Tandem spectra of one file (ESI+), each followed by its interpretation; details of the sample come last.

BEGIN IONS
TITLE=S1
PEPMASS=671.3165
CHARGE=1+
87.0443 14 C4H7O2+
89.0599 100 C4H9O2+
107.0704 3
117.0910 1
131.0705 4 C6H11O3+
133.0861 65
175.0967 2
177.1124 19 C8H17O4+
221.1387 3
239.1493 1
283.1760 1
591.3595 4
END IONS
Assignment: Ion C26H55O17S+, likely [M+H]+ of C26H54O17S; structure open. Class: Organic sulfuric acids and derivatives. Confidence 0.81. RT = 254 s.
Structure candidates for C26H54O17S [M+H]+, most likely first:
  O=S(=O)(O)OCCOCCOCCOCCOCCOCCOCCOCCOCCOCCOCCOCCOCCO, p=0.49
  other, p=0.51

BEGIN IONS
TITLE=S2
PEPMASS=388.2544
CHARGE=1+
87.0442 100 C4H7O2+
89.0598 9 C4H9O2+
95.0492 3
97.0649 1
113.0598 8 C6H9O2+
117.0911 3
131.0704 28 C6H11O3+
133.0860 4
157.0862 2
175.0966 6 C8H15O4+
177.1123 1
201.1123 2
219.1230 13
307.1754 7 C14H27O7+ loss of C2H11NO2
END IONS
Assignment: Tentatively Octaethylene glycol, OCCOCCOCCOCCOCCOCCOCCOCCO (C16H34O9, [M+NH4]+). Class: Organooxygen compounds. Confidence 0.66. RT = 256 s.
Structure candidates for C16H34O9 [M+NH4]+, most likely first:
  Octaethylene glycol, OCCOCCOCCOCCOCCOCCOCCOCCO, p=0.66
  other, p=0.34

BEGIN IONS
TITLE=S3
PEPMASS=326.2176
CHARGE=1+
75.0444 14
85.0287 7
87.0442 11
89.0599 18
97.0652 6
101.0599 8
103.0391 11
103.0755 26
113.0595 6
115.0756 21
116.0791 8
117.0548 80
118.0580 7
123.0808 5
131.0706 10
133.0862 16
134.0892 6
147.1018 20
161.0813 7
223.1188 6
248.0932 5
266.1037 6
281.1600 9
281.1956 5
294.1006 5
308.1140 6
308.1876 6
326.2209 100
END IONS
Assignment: Precursor loses C2H7N to 281.1600. Formula candidates: C14H32NO7+ (79% of fragment height). If C14H32NO7+: fragments: 281.1956 C13H29O6+, 281.1600 C12H25O7+, 223.1188 C9H19O6+, 161.0813 C7H13O4+, 147.1018 C7H15O3+, 131.0706 C6H11O3+, 123.0808 C8H11O+, 117.0548 C5H9O3+, 115.0756 C6H11O2+, 113.0595 C6H9O2+, 103.0755 C5H11O2+, 103.0391 C4H7O3+, 101.0599 C5H9O2+, 97.0652 C6H9O+, 89.0599 C4H9O2+, 87.0442 C4H7O2+, 85.0287 C4H5O2+, 75.0444 C3H7O2+. RT = 256 s

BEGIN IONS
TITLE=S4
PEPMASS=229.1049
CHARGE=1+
81.0702 4 C6H9+
93.0701 3 C7H9+
95.0857 3 C7H11+
100.1123 3
105.0701 4 C8H9+
107.0857 4 C8H11+
109.0650 7 C7H9O+
115.0503 3
119.0857 3 C9H11+
123.0806 5 C8H11O+
133.1014 13
137.0599 10 C8H9O2+ loss of CH9NaO3
147.1170 3
151.0757 8 C9H11O2+ loss of H7NaO3
151.1120 10
153.1024 5
155.0705 8 C8H11O3+ loss of CH7NaO2
165.0914 4
169.0859 13 C9H13O3+ loss of H5NaO2
173.1651 4
179.0705 4
183.1023 4
193.1225 5
197.0803 3
197.0933 4
211.0979 3
211.1322 4
229.1053 100 precursor
END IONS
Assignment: Ion C9H18NaO5+, likely [M+Na]+ of C9H18O5; structure open. This ion alone may not settle the call. Confidence 0.86. RT = 256 s

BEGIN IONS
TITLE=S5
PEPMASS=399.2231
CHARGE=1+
87.0442 4
89.0598 33 C4H9O2+
103.0390 2
117.0547 100 C5H9O3+
131.0703 1
133.0860 18
161.0809 7 C7H13O4+
177.1123 3
399.2182 2
END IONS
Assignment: Tentatively COC(=O)COCCOCCOCCOCCOCCOCCOCCO (C17H34O10, [M+H]+). Class: Carboxylic acids and derivatives. Confidence 0.60. RT = 259 s.
Structure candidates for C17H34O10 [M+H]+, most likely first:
  COC(=O)COCCOCCOCCOCCOCCOCCOCCO, p=0.60
  O=C(O)CCOCCOCCOCCOCCOCCOCCOCCO, p=0.05
  other, p=0.35

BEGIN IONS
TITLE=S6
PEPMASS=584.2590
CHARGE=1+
87.0442 4
89.0599 33 C4H9O2+
117.0547 100 C5H9O3+
117.0907 1
131.0702 2
133.0860 26
161.0811 13 C7H13O4+
177.1124 9 C8H17O4+
205.1073 1
221.1387 2
249.1335 3
283.1757 1
399.2228 1
443.2509 1
487.2755 20 C21H43O12+ loss of H3NO3S
504.3018 15 C21H46NO12+ loss of SO3
END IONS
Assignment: Ion C21H46NO15S+, likely [M+NH4]+ of C21H42O15S; structure open. Confidence 0.79. RT = 259 s.
Structure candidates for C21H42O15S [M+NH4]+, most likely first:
  COC(=O)COCCOCCOCCOCCOCCOCCOCCOCCOCCOS(=O)(=O)O (in silico), p=0.16
  other, p=0.84

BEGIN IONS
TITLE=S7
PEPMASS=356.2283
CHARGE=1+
85.0286 2
86.0602 1
87.0443 100 C4H7O2+
89.0599 11 C4H9O2+
95.0493 3
97.0650 2
99.0442 2
101.0599 2
103.0391 1
113.0599 8 C6H9O2+
115.0756 1
117.0548 42 C5H9O3+
117.0911 2
129.0548 2
131.0705 24 C6H11O3+
133.0861 5
157.0862 2
161.0812 3
175.0968 5 C8H15O4+
177.1126 2
201.1120 2
219.1230 10
307.1751 4
324.2026 4
356.2287 20 precursor
END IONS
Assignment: Ion C15H34NO8+, likely [M+NH4]+ of C15H30O8; structure open. Confidence 0.87. RT = 261 s

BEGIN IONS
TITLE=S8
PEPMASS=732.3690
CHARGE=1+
87.0443 14 C4H7O2+
89.0599 100 C4H9O2+
107.0705 2
117.0911 2
131.0704 5 C6H11O3+
133.0861 68
175.0968 3
177.1124 20 C8H17O4+
221.1387 4
265.1648 1
283.1756 2
309.1916 1
327.2022 1
353.2170 1
591.3603 1
635.3859 18 C28H59O15+ loss of H3NO3S
652.4125 10
END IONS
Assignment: Tentatively O=S(=O)(O)OCCOCCOCCOCCOCCOCCOCCOCCOCCOCCOCCOCCOCCOCCO (C28H58O18S, [M+NH4]+). Confidence 0.68. RT = 262 s.
Structure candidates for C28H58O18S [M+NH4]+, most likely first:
  O=S(=O)(O)OCCOCCOCCOCCOCCOCCOCCOCCOCCOCCOCCOCCOCCOCCO, p=0.68
  other, p=0.32

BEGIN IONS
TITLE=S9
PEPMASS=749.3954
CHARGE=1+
87.0443 15 C4H7O2+
89.0599 100 C4H9O2+
107.0704 2
117.0911 2
131.0705 5 C6H11O3+
133.0861 69
175.0967 3
177.1124 19 C8H17O4+
219.1231 1
221.1388 4
239.1496 1
283.1753 2
309.1909 1
327.2021 1
353.2174 2
591.3596 1
635.3859 35
652.4126 42
END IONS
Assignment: Ion formula probably C28H65N2O18S+. This ion alone may not settle the call. Confidence 0.77. RT = 262 s

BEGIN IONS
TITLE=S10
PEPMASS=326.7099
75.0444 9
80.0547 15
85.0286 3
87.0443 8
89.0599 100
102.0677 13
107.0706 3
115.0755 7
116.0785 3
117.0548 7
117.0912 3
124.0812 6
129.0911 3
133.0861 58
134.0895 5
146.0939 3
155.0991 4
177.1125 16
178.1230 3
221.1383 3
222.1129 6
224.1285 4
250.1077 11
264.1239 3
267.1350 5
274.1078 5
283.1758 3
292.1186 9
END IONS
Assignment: By mass alone: 117.0548 C5H9O3+, 115.0755 C6H11O2+, 89.0599 C4H9O2+, 87.0443 C4H7O2+, 75.0444 C3H7O2+. Commonly read as 89.0599 (polyethylene glycol unit), though other structures fit. RT = 262 s

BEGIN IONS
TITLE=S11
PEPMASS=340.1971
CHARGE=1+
75.0444 7 C3H7O2+
84.0809 2
87.0442 5 C4H7O2+
89.0599 5 C4H9O2+
97.0649 3
99.0442 3
101.0599 23 C5H9O2+
103.0392 2
103.0756 7 C5H11O2+
113.0598 5 C6H9O2+
115.0756 20 C6H11O2+
117.0548 100 C5H9O3+
131.0705 8 C6H11O3+
133.0860 4
145.0864 3
161.0810 7 C7H13O4+
189.1123 3
223.1175 4
247.1539 2
294.1797 2
295.1393 8 C12H23O8+ loss of C2H7N
304.1575 2
305.1387 2
308.1131 2
322.1309 2
322.1656 2
322.2013 3
340.1972 80 precursor
END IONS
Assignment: Ion C14H30NO8+, likely [M+NH4]+ of C14H26O8; structure open. Confidence 0.81. RT = 263 s

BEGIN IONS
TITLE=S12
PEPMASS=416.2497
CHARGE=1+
87.0442 6 C4H7O2+
89.0599 52 C4H9O2+
101.0600 1
103.0391 1
103.0755 2
117.0548 100 C5H9O3+
131.0705 2
133.0861 34
147.1017 2
161.0811 10 C7H13O4+
177.1124 10 C8H17O4+
221.1382 1
249.1342 1
273.1239 3
283.1757 1
341.2171 1
399.2199 7
END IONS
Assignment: Tentatively COC(=O)COCCOCCOCCOCCOCCOCCOCCO or a related isomer (C17H34O10, [M+NH4]+). Class: Carboxylic acids and derivatives. Confidence 0.52. RT = 264 s.
Structure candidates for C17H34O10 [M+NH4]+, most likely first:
  COC(=O)COCCOCCOCCOCCOCCOCCOCCO, p=0.38
  other, p=0.62

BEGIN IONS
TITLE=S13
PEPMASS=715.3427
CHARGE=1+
85.0291 1
86.0968 1
87.0443 15 C4H7O2+
89.0599 100 C4H9O2+
107.0704 3
117.0911 2
130.0860 1
131.0706 5 C6H11O3+
133.0862 71
154.0840 1
165.0887 2
175.0970 3
177.1125 20 C8H17O4+
193.9180 1
217.1401 1
219.1247 2
221.1385 3
252.1346 1
283.1746 1
310.2396 1
311.2771 1
346.6913 1
533.8034 2
624.1374 1
635.3849 3
END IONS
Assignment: Ion C28H59O18S+, likely [M+H]+ of C28H58O18S; structure open. Confidence 0.82. RT = 264 s.
Structure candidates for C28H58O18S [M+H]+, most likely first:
  O=S(=O)(O)OCCOCCOCCOCCOCCOCCOCCOCCOCCOCCOCCOCCOCCOCCO, p=0.46
  O=S(=O)(OCCOCCOCCOCCOCCOCCOCCO)OCCOCCOCCOCCOCCOCCOCCO (in silico), p=0.03
  other, p=0.51

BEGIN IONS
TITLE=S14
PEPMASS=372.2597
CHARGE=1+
81.0701 2
87.0443 3
89.0599 19 C4H9O2+
99.0443 1
99.0806 4 C6H11O+
101.0599 1
103.0755 100 C5H11O2+
117.0548 3
117.0912 2
124.0757 1
131.1069 1
133.0861 9
143.1069 4 C8H15O2+
147.1018 30 C7H15O3+
152.0709 1
177.1125 4
191.1279 3
195.1232 3
297.1913 3
337.2225 1
355.2333 12 C16H35O8+ loss of NH3
END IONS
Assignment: Likely COCCOCCOCCOCCOCCOCCOCCOC (C16H34O8, [M+NH4]+). Class: Organooxygen compounds. Confidence 0.78. RT = 265 s.
Structure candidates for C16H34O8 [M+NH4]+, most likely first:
  COCCOCCOCCOCCOCCOCCOCCOC, p=0.78
  other, p=0.22

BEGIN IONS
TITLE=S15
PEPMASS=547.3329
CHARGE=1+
87.0442 11 C4H7O2+
89.0599 100 C4H9O2+
107.0705 1
117.0911 1
131.0704 3
133.0861 52
175.0969 2
177.1124 11 C8H17O4+
221.1388 1
END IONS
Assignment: Likely dodecaethylene glycol, OCCOCCOCCOCCOCCOCCOCCOCCOCCOCCOCCOCCO (C24H50O13, [M+H]+). Class: Organooxygen compounds. Confidence 0.84. RT = 266 s.
Structure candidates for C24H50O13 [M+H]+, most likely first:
  dodecaethylene glycol, OCCOCCOCCOCCOCCOCCOCCOCCOCCOCCOCCOCCO, p=0.84
  other, p=0.16

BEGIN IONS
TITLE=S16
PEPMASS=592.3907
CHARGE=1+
87.0443 11 C4H7O2+
89.0599 100 C4H9O2+
107.0705 2
117.0911 1
131.0704 5 C6H11O3+
133.0861 78
175.0967 3
177.1124 25 C8H17O4+
221.1389 4 C10H21O5+
239.1489 1
283.1758 3
327.2014 1
503.3083 1
547.3331 11 C24H51O13+ loss of C2H7N
592.3909 10 precursor
END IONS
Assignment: Ion C26H58NO13+, likely [M+NH4]+ of C26H54O13; structure open. Class: Organooxygen compounds. Confidence 0.77. RT = 267 s.
Structure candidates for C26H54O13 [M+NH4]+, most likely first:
  CCOCCOCCOCCOCCOCCOCCOCCOCCOCCOCCOCCOCCO, p=0.43
  OCCOCCOCCOCCOCCOCCCCOCCOCCOCCOCCOCCOCCO, p=0.05
  other, p=0.52

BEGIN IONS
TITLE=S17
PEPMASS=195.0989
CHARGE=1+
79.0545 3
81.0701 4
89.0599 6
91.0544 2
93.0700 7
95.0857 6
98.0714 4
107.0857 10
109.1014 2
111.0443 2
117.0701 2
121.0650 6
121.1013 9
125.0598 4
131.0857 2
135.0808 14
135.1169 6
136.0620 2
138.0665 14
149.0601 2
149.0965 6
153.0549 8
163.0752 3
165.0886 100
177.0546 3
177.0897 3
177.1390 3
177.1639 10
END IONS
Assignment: Ion C11H15O3+, likely [M+H]+ of C11H14O3; structure open. RT = 267 s

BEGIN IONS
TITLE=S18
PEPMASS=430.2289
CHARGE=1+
87.0442 4 C4H7O2+
89.0598 4
103.0391 47 C4H7O3+
103.0754 8 C5H11O2+
117.0548 100 C5H9O3+
121.0861 1
131.0704 2
133.0860 3
147.0654 4 C6H11O4+
147.1017 3
161.0810 11 C7H13O4+
163.0966 1
191.0916 2
205.1072 1
207.1230 1
235.1179 2
249.1336 2
413.2026 2
430.2313 1 precursor
END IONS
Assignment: Likely COC(=O)COCCOCCOCCOCCOCCOCCOCC(=O)O (C17H32O11, [M+NH4]+). Class: Carboxylic acids and derivatives. Confidence 0.74. RT = 268 s.
Structure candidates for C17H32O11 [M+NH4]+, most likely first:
  COC(=O)COCCOCCOCCOCCOCCOCCOCC(=O)O, p=0.74
  other, p=0.26

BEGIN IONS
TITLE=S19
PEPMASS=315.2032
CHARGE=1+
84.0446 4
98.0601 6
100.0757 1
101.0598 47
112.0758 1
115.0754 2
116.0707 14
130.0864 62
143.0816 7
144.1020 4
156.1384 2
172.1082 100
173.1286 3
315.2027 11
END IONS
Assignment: Formula candidates: C14H27N4O4+ (100% of fragment height). If right, neutral C14H26N4O4, [M+H]+. If C14H27N4O4+: fragment formulas: 172.1082 C7H14N3O2+, 143.0816 C6H11N2O2+, 130.0864 C6H12NO2+, 116.0707 C5H10NO2+, 101.0598 C5H9O2+, 98.0601 C5H8NO+, 84.0446 C4H6NO+. RT = 268 s

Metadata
Source given for the study: environmental samples
Instrument: Q Exactive
Sample: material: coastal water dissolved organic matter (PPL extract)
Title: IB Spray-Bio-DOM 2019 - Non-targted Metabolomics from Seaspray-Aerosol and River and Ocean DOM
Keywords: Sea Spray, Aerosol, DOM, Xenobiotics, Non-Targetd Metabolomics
